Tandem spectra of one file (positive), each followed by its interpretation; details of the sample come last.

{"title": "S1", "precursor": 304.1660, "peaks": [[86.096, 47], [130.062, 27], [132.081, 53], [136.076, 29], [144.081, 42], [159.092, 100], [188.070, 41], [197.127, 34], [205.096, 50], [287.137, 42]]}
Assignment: Tentatively tryptophylvaline, CC(C)C(NC(=O)C(N)Cc1c[nH]c2ccccc12)C(=O)O or a related isomer (C16H21N3O3, [M+H]+). Class: Carboxylic acids and derivatives. Retention 2.2 min.
Candidates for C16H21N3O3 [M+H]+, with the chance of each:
- tryptophylvaline, CC(C)C(NC(=O)C(N)Cc1c[nH]c2ccccc12)C(=O)O: 0.53
- Val-trp, CC(C)C(N)C(=O)NC(Cc1c[nH]c2ccccc12)C(=O)O: 0.11
- other: 0.36
Peak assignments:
- 86.096 = C5H12N+
- 132.081 = C9H10N+
- 136.076 = C8H10NO+
- 144.081 = C10H10N+
- 159.092 = C10H11N2+
- 188.070 = C11H10NO2+
- 205.096 = C11H13N2O2+ (C5H9NO lost)
- 287.137 = C16H19N2O3+ (NH3 lost)

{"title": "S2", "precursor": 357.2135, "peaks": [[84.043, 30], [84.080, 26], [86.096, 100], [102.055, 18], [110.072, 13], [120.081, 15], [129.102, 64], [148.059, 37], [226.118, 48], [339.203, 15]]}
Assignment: Ion C16H29N4O5+, likely [M+H]+ of C16H28N4O5; structure open. Retention 2.3 min.
Peak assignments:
- 84.080 = C5H10N+
- 86.096 = C5H12N+
- 102.055 = C4H8NO2+
- 120.081 = C8H10N+
- 129.102 = C6H13N2O+
- 226.118 = C10H16N3O3+
- 339.203 = C16H27N4O4+ (H2O lost)

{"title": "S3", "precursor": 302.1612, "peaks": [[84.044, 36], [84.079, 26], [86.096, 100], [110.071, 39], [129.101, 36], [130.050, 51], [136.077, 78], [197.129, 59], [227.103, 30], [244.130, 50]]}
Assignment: By mass alone: 130.050 C5H8NO3+, 86.096 C5H12N+, 84.044 C4H6NO+. Possible markers: 86.096 (leucine or isoleucine immonium), 84.044 (glutamate or glutamine fragment). No confident formula. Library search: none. Retention 2.3 min.

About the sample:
Species named by the depositors: Homo sapiens
Acquired on: maXis
Sample: material: culture supernatant; medium: reinforced clostridial medium; extract: SPE, 100% methanol elution; strain: Achromobacter xylosoxidans C54; setting: aerobic; method: C18 reverse phase, positive ESI, maXis Impact HD
Study: HMP cultures full set
Keywords: bacteria, cultures, gut
Accession: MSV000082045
